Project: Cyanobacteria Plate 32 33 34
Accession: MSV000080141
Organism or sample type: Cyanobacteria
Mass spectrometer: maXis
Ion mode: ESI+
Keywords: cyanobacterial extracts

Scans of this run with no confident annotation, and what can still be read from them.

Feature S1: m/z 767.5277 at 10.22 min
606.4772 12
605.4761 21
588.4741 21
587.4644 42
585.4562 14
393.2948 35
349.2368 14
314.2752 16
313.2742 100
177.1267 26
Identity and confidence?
Losses from the precursor: C6H10O5 to 605.4761, C6H12O6 to 587.4644.

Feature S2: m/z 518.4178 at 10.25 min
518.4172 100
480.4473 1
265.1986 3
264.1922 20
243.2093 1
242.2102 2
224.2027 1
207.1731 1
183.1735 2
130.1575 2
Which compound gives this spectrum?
Formula candidates: C27H56N3O6+ (score 0.27, explains 73%).

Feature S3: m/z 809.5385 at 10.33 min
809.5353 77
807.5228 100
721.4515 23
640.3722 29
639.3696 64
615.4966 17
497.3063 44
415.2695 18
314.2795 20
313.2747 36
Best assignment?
Unknown.

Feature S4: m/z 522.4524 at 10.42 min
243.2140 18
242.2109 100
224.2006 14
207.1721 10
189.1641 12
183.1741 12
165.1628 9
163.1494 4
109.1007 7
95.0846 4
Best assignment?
Best ion formula, uncertain: C32H60NO4+. Estimated probability 0.73.
Peak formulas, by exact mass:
- 242.2109: C14H28NO2+
- 224.2006: C14H26NO+
- 189.1641: C14H21+
- 183.1741: C12H23O+
- 165.1628: C12H21+
- 109.1007: C8H13+

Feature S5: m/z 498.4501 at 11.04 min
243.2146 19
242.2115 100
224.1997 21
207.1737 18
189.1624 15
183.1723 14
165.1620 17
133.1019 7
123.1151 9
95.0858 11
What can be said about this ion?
Best ion formula, uncertain: C30H60NO4+. This ion alone may not settle the call. Estimated probability 0.67.
Peak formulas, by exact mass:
- 242.2115: C14H28NO2+
- 224.1997: C14H26NO+
- 207.1737: C14H23O+
- 189.1624: C14H21+
- 133.1019: C10H13+
- 95.0858: C7H11+

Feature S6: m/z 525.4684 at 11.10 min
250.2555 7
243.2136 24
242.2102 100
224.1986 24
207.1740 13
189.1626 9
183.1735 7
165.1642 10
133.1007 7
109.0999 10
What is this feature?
Best ion formula, uncertain: C32H62NO4+. What was isolated is the M+1 isotope of that ion. Estimated probability 0.63.

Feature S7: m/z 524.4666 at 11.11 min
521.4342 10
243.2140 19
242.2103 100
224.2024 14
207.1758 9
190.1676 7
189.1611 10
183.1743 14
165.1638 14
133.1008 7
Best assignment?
A weak lead: Cer 32:2;O3, C32H61NO4, [M+H]+. Estimated probability 0.58.
Peak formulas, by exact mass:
- 242.2103: C14H28NO2+
- 183.1743: C12H23O+
- 165.1638: C12H21+
- 133.1008: C10H13+

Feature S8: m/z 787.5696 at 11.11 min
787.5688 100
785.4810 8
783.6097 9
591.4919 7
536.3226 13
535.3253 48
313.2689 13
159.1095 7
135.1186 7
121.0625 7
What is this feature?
Not annotated.

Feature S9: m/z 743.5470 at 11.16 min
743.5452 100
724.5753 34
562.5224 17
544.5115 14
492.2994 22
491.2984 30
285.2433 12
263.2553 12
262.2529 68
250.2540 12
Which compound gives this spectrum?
Best ion formula, uncertain: C43H76NaO8+. This ion alone may not settle the call.

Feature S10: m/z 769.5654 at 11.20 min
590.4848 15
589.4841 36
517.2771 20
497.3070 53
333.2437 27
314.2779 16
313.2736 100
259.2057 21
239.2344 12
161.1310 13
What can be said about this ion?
No confident match or formula.

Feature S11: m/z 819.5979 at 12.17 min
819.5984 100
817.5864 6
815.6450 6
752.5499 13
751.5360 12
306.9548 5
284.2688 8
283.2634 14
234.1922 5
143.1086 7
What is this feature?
Composition C46H84NaO10+; not identified further. This ion alone may not settle the call.

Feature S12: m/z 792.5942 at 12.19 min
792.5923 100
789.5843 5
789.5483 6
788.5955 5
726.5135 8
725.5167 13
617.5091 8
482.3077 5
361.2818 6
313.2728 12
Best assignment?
Best ion formula, uncertain: C44H83NNaO9+. This ion alone may not settle the call.
